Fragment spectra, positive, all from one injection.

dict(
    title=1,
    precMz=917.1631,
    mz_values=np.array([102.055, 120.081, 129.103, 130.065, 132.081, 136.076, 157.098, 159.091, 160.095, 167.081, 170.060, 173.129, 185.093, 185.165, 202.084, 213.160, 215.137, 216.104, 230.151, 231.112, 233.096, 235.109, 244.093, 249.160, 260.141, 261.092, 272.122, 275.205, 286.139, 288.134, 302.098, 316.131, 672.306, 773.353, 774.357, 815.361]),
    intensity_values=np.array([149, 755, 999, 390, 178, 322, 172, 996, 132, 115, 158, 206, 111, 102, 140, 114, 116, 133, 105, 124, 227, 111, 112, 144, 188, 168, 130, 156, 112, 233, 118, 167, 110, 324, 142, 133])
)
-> Fragments with one fitting formula: 132.081 C9H10N+, 130.065 C9H8N+, 102.055 C4H8NO2+. RT = 95 s

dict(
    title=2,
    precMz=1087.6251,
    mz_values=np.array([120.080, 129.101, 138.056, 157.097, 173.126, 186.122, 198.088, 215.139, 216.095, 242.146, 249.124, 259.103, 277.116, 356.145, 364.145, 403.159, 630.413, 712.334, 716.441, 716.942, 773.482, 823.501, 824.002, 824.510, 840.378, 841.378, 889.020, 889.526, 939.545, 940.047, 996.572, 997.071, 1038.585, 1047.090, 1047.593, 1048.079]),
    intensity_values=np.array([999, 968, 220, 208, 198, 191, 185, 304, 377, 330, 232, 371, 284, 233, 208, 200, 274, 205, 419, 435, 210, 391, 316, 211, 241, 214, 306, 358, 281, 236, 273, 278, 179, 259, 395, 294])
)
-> Fragments with one fitting formula: 138.056 C7H8NO2+. RT = 102 s

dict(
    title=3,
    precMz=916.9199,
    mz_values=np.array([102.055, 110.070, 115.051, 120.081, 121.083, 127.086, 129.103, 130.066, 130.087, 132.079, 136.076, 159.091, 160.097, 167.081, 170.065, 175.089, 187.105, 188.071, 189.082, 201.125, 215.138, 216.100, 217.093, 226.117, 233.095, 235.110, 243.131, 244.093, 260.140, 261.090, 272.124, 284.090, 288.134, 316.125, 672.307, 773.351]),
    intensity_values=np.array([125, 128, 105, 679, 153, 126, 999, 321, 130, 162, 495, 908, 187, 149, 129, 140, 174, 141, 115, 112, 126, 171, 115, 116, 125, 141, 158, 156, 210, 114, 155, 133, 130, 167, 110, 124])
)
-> Fragments with one fitting formula: 130.066 C9H8N+, 102.055 C4H8NO2+. RT = 98 s

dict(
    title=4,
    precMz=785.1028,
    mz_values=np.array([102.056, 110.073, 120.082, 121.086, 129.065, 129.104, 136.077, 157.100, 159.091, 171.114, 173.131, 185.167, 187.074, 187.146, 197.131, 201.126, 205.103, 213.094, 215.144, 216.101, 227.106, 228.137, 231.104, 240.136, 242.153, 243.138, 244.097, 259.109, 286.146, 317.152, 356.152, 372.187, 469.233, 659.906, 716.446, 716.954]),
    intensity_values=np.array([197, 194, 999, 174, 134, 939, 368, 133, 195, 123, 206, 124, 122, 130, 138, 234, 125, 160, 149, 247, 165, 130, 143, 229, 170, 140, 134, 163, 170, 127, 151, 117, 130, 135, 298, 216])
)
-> Fragments with one fitting formula: 102.056 C4H8NO2+. RT = 104 s

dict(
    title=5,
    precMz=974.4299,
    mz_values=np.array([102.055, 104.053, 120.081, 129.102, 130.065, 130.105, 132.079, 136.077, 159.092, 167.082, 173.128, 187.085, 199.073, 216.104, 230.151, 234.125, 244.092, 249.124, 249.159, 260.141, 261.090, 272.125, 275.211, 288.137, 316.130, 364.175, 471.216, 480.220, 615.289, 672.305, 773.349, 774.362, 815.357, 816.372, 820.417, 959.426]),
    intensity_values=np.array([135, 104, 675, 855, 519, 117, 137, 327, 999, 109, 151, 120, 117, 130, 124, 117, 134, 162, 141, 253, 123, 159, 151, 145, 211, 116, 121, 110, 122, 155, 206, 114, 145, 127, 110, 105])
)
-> Fragments with one fitting formula: 130.065 C9H8N+, 102.055 C4H8NO2+. RT = 95 s

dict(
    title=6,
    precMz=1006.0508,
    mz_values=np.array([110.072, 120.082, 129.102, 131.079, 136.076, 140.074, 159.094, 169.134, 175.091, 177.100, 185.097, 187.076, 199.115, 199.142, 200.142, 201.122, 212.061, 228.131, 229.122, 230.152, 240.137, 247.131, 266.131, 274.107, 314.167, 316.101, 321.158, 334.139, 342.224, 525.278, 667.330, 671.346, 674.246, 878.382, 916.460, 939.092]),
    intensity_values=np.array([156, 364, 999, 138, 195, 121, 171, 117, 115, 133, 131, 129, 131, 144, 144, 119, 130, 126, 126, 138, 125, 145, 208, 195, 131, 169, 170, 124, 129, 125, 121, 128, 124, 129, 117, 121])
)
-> Unknown. RT = 93 s

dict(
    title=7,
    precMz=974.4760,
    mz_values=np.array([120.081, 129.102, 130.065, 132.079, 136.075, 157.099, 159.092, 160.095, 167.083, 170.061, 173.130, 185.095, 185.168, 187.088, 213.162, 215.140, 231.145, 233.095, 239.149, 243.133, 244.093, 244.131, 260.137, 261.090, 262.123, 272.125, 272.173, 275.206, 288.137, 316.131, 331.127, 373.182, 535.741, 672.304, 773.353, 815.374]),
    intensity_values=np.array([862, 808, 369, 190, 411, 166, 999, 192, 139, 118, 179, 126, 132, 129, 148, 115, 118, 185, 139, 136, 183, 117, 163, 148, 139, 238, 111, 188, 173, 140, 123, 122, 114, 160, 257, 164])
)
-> Fragments with one fitting formula: 130.065 C9H8N+. RT = 97 s

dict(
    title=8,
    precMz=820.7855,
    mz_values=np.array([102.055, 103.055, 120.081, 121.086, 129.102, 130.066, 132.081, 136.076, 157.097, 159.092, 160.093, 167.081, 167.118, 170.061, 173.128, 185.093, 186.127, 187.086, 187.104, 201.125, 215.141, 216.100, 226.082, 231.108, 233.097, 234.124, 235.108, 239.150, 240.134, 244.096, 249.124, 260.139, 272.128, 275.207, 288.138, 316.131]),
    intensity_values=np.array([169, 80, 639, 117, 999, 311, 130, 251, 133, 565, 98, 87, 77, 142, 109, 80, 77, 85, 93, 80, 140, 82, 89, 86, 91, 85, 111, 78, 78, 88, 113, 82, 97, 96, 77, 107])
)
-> Fragments with one fitting formula: 132.081 C9H10N+, 130.066 C9H8N+, 103.055 C8H7+, 102.055 C4H8NO2+. RT = 98 s

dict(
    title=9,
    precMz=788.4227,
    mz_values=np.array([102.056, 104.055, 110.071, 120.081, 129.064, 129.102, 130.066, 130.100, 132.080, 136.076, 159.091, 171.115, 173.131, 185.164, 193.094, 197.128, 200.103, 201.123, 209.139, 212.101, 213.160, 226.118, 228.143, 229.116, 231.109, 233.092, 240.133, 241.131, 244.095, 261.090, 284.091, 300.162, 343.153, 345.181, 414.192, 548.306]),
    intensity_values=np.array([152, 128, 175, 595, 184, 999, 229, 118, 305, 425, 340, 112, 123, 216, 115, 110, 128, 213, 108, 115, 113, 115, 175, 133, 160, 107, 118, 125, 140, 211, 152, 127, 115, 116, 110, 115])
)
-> Fragments with one fitting formula: 159.091 C10H11N2+, 132.080 C9H10N+, 130.066 C9H8N+, 102.056 C4H8NO2+. RT = 99 s

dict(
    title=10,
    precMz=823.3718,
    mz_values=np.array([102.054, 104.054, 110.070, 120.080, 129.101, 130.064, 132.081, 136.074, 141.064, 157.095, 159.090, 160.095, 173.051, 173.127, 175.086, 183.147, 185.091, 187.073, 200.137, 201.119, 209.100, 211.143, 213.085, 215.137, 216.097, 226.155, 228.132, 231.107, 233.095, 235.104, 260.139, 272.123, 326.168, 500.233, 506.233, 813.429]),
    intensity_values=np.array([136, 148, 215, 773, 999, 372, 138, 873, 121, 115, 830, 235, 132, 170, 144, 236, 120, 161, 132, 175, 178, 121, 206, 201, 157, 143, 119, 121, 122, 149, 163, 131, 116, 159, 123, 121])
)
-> Fragments with one fitting formula: 132.081 C9H10N+, 102.054 C4H8NO2+. RT = 102 s

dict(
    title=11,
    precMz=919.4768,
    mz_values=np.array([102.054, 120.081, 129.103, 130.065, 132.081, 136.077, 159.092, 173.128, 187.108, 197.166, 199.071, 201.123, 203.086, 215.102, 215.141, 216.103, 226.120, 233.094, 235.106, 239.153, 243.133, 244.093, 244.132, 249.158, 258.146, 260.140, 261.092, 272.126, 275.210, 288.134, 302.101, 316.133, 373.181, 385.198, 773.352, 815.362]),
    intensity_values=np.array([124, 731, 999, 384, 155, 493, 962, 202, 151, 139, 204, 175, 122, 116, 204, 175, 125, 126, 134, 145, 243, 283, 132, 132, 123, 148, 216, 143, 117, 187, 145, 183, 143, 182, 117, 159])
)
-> Fragments with one fitting formula: 136.077 C8H10NO+, 132.081 C9H10N+, 130.065 C9H8N+, 102.054 C4H8NO2+. RT = 99 s

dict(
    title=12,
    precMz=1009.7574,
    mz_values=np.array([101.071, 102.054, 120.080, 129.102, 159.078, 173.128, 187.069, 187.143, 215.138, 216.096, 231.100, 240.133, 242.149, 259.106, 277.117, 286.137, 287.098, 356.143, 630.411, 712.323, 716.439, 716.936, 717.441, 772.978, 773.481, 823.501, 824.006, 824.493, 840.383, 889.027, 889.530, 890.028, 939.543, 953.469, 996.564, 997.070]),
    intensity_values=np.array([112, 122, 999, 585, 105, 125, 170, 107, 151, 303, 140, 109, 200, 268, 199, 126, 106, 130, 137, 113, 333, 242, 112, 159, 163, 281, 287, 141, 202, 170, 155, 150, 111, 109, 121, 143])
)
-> Fragments with one fitting formula: 102.054 C4H8NO2+, 101.071 C4H9N2O+. RT = 101 s

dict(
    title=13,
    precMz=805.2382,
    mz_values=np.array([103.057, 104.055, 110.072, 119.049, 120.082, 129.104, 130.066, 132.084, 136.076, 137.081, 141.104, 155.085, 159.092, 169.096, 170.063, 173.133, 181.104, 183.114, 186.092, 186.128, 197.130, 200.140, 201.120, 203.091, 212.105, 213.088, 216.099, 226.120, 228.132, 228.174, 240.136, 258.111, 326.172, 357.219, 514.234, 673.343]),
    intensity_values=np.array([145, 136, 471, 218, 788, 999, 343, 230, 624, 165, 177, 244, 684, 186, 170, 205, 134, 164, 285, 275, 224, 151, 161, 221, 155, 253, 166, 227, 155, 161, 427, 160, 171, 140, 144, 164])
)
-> Fragments with one fitting formula: 173.133 C13H17+, 155.085 C12H11+, 136.076 C8H10NO+, 130.066 C9H8N+. RT = 105 s

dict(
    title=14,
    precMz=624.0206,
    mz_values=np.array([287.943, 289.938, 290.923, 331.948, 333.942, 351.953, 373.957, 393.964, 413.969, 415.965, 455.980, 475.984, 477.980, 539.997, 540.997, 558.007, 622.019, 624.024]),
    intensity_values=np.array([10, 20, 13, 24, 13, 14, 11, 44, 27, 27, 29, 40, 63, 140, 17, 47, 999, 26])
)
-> Reads as inorganic or metal-containing ion. RT = 100 s

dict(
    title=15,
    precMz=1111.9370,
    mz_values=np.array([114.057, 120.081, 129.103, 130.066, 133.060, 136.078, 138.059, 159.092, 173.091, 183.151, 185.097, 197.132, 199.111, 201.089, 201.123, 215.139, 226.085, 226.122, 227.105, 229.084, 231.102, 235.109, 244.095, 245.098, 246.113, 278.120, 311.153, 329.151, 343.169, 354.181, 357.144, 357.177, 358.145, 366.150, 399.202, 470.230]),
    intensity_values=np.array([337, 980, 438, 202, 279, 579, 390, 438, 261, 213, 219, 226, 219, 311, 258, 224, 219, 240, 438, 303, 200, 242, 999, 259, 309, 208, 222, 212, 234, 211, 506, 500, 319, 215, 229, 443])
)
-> Fragments with one fitting formula: 130.066 C9H8N+. RT = 105 s

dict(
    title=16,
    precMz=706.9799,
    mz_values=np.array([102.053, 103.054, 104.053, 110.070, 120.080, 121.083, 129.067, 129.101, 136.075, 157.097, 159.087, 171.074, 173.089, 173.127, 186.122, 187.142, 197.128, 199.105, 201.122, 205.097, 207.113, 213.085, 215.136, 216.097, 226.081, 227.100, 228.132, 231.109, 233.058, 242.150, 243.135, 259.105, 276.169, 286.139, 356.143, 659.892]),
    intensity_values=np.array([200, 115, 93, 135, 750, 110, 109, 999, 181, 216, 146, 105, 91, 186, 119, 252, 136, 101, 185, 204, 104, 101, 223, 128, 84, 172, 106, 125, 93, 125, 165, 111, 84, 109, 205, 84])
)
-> Fragments with one fitting formula: 103.054 C8H7+. RT = 102 s

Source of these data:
Mass spectrometer: maXis
Sample metadata: run type: blank; method: aqueous extract, maXis
Dataset: Human dataset
Accession: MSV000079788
